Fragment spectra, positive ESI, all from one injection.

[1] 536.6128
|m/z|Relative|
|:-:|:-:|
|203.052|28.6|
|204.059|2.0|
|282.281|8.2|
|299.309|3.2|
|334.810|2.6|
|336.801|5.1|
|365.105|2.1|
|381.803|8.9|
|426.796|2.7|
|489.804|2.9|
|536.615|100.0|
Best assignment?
Ion formula probably C37H78N+. Retention 646 s.

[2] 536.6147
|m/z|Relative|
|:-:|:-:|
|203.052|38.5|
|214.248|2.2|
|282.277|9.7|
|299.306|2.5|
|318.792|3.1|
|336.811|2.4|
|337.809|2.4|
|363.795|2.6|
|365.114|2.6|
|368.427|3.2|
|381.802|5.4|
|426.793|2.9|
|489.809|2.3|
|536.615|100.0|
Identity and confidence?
Ion formula probably C37H78N+. Retention 648 s.

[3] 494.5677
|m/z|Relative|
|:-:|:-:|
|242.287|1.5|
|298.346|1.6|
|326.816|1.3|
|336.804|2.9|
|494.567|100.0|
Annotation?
Ion formula C34H72N+; adduct and structure open. This scan alone may not settle the call. Retention 671 s.

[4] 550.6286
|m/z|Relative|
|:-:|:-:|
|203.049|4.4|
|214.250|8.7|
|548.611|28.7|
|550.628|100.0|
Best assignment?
Ion formula C38H80N+; adduct and structure open. Retention 672 s.

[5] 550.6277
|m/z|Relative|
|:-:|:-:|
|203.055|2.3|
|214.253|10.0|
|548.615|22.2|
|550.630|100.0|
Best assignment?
Ion formula C38H80N+; adduct and structure open. Retention 688 s.

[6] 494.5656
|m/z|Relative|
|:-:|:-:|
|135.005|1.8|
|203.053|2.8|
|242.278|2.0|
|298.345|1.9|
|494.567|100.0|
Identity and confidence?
Ion formula probably C34H72N+. Retention 706 s.

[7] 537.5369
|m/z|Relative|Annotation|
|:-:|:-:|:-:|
|281.295|16.3|C18H37N2+|
|282.280|100.0|C18H36NO+|
|283.281|20.6||
|284.292|3.1||
|299.306|21.9|C18H39N2O+|
|537.536|5.4|C34H69N2O2+ (precursor)|
What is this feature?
Tentatively N-[2-(hexadecanoylamino)ethyl]hexadecanamide, CCCCCCCCCCCCCCCC(=O)NCCNC(=O)CCCCCCCCCCCCCCC or a related isomer (C34H68N2O2, [M+H]+). Retention 720 s.
Candidates for C34H68N2O2 [M+H]+, with the chance of each: N-[2-(hexadecanoylamino)ethyl]hexadecanamide, CCCCCCCCCCCCCCCC(=O)NCCNC(=O)CCCCCCCCCCCCCCC, p=0.68; something else, p=0.32

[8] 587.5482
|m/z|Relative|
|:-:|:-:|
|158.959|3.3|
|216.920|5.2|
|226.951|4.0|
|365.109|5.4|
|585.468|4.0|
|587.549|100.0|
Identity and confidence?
Ion formula probably C36H72N2NaO2+. This ion alone may not settle the call. Retention 788 s.

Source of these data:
Source given for the study: food metagenome
MS platform: maXis
Method: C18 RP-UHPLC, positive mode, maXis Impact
Extract: ethanol
Material: beverage_nondairy_fermented_tea_flavored
Data set: GFOP - Food - Plate8 normalLQ
Tags: Global FoodOmics, GFOP, food, beverage, liquid, metabolome
